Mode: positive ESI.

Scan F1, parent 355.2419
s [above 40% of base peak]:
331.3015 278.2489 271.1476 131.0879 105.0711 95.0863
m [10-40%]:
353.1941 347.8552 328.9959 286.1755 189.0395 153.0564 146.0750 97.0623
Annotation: Fragments with one fitting formula: 153.0564 C8H9O3+, 105.0711 C8H9+, 95.0863 C7H11+. It comes off at 4.8 min.

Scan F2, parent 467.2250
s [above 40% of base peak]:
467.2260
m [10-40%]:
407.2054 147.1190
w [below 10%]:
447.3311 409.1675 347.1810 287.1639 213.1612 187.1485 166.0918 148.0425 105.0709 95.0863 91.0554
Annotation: Ion formula probably C22H36NaO9+. A better scan would help confirm this. It comes off at 5.0 min.

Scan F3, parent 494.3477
s [above 40% of base peak]:
458.3264 [C28H44NO4+ loss of 2 H2O]
m [10-40%]:
494.3463 476.3372 [C28H46NO5+ loss of H2O] 474.3217 459.3302 456.3085 339.2683 321.2592 120.0662 [C4H10NO3+]
w [below 10%]:
491.3526 477.3455 475.3181 340.2727 133.1017
Annotation: [M+H]+ of C28H47NO6; a weak lead is Thr-DCA, CC(O)C(NC(=O)CCC(C)C1CCC2C3CCC4CC(O)CCC4(C)C3CC(O)C12C)C(=O)O or something close to it. It comes off at 4.8 min.

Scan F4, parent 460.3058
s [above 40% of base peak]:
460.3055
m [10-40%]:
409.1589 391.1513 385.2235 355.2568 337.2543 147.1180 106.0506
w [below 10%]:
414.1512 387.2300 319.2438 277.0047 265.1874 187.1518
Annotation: Ion formula probably C27H42NO5+. It comes off at 4.9 min.

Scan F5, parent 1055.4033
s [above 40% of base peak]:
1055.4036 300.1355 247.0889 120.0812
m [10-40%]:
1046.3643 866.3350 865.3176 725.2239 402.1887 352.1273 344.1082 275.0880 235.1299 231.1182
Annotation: Fragments with one fitting formula: 120.0812 C8H10N+. Commonly read as 120.0812 (phenylalanine immonium), though other structures fit. It comes off at 5.0 min.

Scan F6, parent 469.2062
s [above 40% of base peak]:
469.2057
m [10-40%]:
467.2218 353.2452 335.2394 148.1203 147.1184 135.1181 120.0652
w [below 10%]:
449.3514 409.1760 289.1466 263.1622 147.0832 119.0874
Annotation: Ion formula probably C21H34NaO10+. A better scan would help confirm this. It comes off at 4.9 min.

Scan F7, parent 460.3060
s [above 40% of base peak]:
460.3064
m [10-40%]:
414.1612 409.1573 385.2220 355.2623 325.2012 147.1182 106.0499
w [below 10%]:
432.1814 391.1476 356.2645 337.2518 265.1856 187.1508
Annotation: Ion formula probably C27H42NO5+. A better scan would help confirm this. It comes off at 5.0 min.

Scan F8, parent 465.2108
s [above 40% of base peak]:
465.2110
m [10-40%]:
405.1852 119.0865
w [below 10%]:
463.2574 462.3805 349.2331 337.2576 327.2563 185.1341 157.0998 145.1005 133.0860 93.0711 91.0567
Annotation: Ion formula probably C22H34NaO9+. A better scan would help confirm this. It comes off at 4.8 min.

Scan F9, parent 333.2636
s [above 40% of base peak]:
279.2323 [C18H31O2+ loss of 3 H2O]
m [10-40%]:
298.2419 297.2444 [C18H33O3+ loss of 2 H2O] 280.2391 217.1374 201.1503 [C11H21O3+] 187.1322 163.1513 139.1089 135.1158 127.1119 [C8H15O+] 109.1093 93.0729 81.0713 [C6H9+]
Annotation: Likely formula C18H36O5 ([M+H]+, ion C18H37O5+). It comes off at 4.8 min.

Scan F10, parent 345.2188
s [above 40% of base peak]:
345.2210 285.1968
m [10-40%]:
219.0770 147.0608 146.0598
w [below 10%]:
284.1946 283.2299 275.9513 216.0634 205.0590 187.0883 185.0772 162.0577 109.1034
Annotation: Ion formula probably C20H29N2O3+. A better scan would help confirm this. It comes off at 4.8 min.

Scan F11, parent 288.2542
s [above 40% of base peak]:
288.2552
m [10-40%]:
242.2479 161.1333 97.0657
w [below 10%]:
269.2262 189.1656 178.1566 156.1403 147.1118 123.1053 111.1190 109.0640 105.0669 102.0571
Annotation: Ion formula probably C16H34NO3+. It comes off at 4.8 min.

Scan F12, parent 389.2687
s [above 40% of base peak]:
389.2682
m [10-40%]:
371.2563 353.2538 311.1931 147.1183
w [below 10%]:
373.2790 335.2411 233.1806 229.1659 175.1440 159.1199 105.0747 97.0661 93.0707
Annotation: Ion formula C24H37O4+; adduct and structure open. It comes off at 5.0 min.

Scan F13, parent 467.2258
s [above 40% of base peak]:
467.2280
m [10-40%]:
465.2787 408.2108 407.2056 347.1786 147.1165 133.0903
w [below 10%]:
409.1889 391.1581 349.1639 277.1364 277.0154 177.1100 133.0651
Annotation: Ion formula probably C22H36NaO9+. A better scan would help confirm this. It comes off at 4.9 min.

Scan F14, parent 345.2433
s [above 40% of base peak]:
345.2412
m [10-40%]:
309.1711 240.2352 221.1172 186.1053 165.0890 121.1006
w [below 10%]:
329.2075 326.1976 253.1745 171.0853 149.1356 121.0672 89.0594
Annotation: Fragments with one fitting formula: 89.0594 C4H9O2+. Commonly read as 89.0594 (polyethylene glycol unit), though other structures fit. It comes off at 4.8 min.

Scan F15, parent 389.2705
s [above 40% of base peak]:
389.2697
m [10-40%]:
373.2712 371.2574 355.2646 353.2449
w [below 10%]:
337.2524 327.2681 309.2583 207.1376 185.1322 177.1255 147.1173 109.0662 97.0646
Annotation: Ion formula C24H37O4+; adduct and structure open. A better scan would help confirm this. It comes off at 4.9 min.

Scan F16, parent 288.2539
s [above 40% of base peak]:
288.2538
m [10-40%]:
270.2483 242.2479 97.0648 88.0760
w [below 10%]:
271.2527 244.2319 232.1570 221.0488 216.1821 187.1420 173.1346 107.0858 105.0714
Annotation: Ion formula C16H34NO3+; adduct and structure open. It comes off at 4.8 min.

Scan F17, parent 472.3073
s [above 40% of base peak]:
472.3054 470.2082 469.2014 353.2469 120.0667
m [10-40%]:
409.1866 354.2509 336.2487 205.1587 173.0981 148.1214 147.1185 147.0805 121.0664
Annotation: Ion formula probably C28H42NO5+. A better scan would help confirm this. It comes off at 4.9 min.

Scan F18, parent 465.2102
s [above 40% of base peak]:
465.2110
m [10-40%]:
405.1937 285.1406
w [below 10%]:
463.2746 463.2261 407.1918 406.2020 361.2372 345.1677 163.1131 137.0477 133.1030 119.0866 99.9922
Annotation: Ion formula probably C22H34NaO9+. A better scan would help confirm this. It comes off at 4.9 min.

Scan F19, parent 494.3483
s [above 40% of base peak]:
458.3273 [C28H44NO4+ loss of 2 H2O]
m [10-40%]:
494.3514 [C28H48NO6+ (precursor)] 477.3339 476.3345 459.3294 431.3390 339.2675 321.2604 229.1602 [C16H21O+] 120.0659 [C4H10NO3+]
w [below 10%]:
492.3369 440.3168 [C28H42NO3+ loss of 3 H2O] 340.2758 161.1363
Annotation: [M+H]+ of C28H47NO6; a weak lead is Thr-DCA, CC(O)C(NC(=O)CCC(C)C1CCC2C3CCC4CC(O)CCC4(C)C3CC(O)C12C)C(=O)O or something close to it. It comes off at 4.8 min.

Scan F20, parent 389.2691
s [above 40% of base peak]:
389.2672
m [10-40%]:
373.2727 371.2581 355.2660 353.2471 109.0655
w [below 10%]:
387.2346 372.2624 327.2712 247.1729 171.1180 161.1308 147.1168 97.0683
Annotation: Fragments with one fitting formula: 171.1180 C13H15+. It comes off at 4.9 min.

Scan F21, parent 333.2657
s [above 40% of base peak]:
279.2321 [C18H31O2+ loss of 3 H2O]
m [10-40%]:
331.1765 297.2441 [C18H33O3+ loss of 2 H2O] 280.2312 203.1253 197.1585 195.1435 187.1335 [C10H19O3+] 149.1364 147.1181 [C11H15+] 127.1114 [C8H15O+] 121.1047 113.0971 [C7H13O+] 83.0506 [C5H7O+]
Annotation: Likely formula C18H36O5 ([M+H]+, ion C18H37O5+). A better scan would help confirm this. It comes off at 4.8 min.
Structure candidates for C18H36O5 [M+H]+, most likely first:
0.11 Isophloionolic acid, O=C(O)CCCCCCCC(O)C(O)CCCCCCCCO
0.05 9,10,13-trihydroxystearic acid, CCCCCC(O)CCC(O)C(O)CCCCCCCC(=O)O
0.03 9,10,12-trihydroxyoctadecanoic acid, CCCCCCC(O)CC(O)C(O)CCCCCCCC(=O)O
0.81 other

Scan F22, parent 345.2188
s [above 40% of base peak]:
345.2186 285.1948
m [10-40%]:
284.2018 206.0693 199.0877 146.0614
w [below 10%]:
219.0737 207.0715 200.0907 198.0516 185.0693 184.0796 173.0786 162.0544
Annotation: Ion formula probably C20H29N2O3+. A better scan would help confirm this. It comes off at 4.9 min.

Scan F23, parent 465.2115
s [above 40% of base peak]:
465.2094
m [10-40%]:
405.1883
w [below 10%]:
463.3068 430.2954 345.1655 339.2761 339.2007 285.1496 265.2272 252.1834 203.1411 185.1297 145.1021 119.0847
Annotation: Ion formula probably C22H34NaO9+. A better scan would help confirm this. It comes off at 4.8 min.

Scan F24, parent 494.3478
s [above 40% of base peak]:
476.3382 [C28H46NO5+ loss of H2O] 458.3268 [C28H44NO4+ loss of 2 H2O]
m [10-40%]:
494.3451 474.3229 459.3297 339.2689 120.0666 [C4H10NO3+]
w [below 10%]:
492.3386 478.3436 477.3428 460.3282 456.3125 321.2578 215.1801 [C16H23+]
Annotation: [M+H]+ of C28H47NO6; a weak lead is Thr-DCA, CC(O)C(NC(=O)CCC(C)C1CCC2C3CCC4CC(O)CCC4(C)C3CC(O)C12C)C(=O)O or something close to it. It comes off at 4.8 min.

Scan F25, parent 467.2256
s [above 40% of base peak]:
467.2255 [C22H36NaO9+ (precursor)] 147.1178 [C11H15+]
m [10-40%]:
407.2034 347.1878 [C20H27O5+] 289.1455
w [below 10%]:
465.2727 429.3201 409.1904 287.1597 227.1442 [C16H19O+] 205.1611 [C14H21O+] 173.1375 133.0657 [C9H9O+] 95.0861 [C7H11+]
Annotation: Ion formula probably C22H36NaO9+. A better scan would help confirm this. It comes off at 4.9 min.

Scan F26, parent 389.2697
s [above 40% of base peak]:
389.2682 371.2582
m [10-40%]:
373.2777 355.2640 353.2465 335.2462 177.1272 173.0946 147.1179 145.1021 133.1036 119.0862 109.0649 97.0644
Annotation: Ion formula C24H37O4+; adduct and structure open. It comes off at 5.0 min.

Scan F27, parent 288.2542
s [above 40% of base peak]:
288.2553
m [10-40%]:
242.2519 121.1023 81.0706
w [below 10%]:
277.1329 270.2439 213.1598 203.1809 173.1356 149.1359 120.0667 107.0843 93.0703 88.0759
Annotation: Ion formula probably C16H34NO3+. It comes off at 4.8 min.

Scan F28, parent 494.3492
s [above 40% of base peak]:
476.3379 [C28H46NO5+ loss of H2O] 458.3260 [C28H44NO4+ loss of 2 H2O]
m [10-40%]:
494.3450 [C28H48NO6+ (precursor)] 477.3444 [C28H47NO5+•] 459.3305 339.2674 120.0657 [C4H10NO3+]
w [below 10%]:
474.3300 460.3300 340.2712 321.2580 149.1355 135.1174 [C10H15+] 102.0557 [C4H8NO2+]
Annotation: [M+H]+ of C28H47NO6; a weak lead is Thr-DCA, CC(O)C(NC(=O)CCC(C)C1CCC2C3CCC4CC(O)CCC4(C)C3CC(O)C12C)C(=O)O or something close to it. Likely class: Steroids and steroid derivatives. It comes off at 4.8 min.

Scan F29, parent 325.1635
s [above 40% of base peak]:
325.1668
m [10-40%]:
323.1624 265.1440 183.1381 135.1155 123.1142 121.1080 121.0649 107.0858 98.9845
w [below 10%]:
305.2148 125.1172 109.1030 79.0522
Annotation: Mass differences fit C2H4O2 to 265.1440. Fragments with one fitting formula: 107.0858 C8H11+. It comes off at 4.9 min.

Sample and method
Organism or sample type: Homo sapiens
Instrument: maXis
Study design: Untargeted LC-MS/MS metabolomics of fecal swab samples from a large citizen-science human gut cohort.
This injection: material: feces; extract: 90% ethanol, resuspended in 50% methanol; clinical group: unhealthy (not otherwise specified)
Project: AmericanGut3K dataset
Repository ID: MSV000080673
